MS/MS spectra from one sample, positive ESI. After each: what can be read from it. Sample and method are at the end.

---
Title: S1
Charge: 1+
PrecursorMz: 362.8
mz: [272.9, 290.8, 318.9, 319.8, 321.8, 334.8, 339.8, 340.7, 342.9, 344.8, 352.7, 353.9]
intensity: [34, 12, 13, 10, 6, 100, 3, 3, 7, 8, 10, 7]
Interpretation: Likely inorganic or metal-containing ion. Estimated probability 0.65. Elutes at 6342 s. CE 35.

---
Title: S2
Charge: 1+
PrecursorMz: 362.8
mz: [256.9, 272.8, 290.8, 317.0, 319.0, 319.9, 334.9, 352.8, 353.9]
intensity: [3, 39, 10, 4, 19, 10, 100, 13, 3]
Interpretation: Likely inorganic or metal-containing ion. Estimated probability 0.65. Elutes at 6346 s. CE 35.

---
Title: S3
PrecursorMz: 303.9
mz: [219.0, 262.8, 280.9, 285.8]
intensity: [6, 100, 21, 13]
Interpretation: Likely inorganic or metal-containing ion. Estimated probability 0.65. Elutes at 6346 s. CE 35.

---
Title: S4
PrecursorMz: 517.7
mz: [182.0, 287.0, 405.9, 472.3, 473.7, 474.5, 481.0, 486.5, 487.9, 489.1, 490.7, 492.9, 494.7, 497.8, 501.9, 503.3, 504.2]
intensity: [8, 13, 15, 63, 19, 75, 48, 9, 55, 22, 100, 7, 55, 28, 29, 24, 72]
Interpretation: Likely inorganic or metal-containing ion. Estimated probability 0.65. Elutes at 6349 s. CE 35.

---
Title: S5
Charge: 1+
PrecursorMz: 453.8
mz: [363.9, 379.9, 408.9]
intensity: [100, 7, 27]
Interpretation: Likely inorganic or metal-containing ion. Estimated probability 0.65. Elutes at 6351 s. CE 35.

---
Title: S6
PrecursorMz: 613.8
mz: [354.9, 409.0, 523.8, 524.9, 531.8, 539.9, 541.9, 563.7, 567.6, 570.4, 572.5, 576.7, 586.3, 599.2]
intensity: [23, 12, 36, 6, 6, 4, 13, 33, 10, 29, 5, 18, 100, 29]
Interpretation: Likely inorganic or metal-containing ion. Estimated probability 0.65. Elutes at 6352 s. CE 35.

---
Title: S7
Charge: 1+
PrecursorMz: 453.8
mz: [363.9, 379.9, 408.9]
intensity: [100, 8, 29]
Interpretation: Likely inorganic or metal-containing ion. Estimated probability 0.65. Elutes at 6357 s. CE 35.

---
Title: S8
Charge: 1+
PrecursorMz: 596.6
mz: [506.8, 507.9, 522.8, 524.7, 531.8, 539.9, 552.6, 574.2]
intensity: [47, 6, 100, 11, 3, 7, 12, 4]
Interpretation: Likely inorganic or metal-containing ion. Estimated probability 0.65. Elutes at 6358 s. CE 35.

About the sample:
Listed for the study as a whole: food metagenome, blank sample
Instrument: LTQ-FT (Thermo Fisher Scientific)
Sample: food: Liquid milk; organism: food metagenome
Data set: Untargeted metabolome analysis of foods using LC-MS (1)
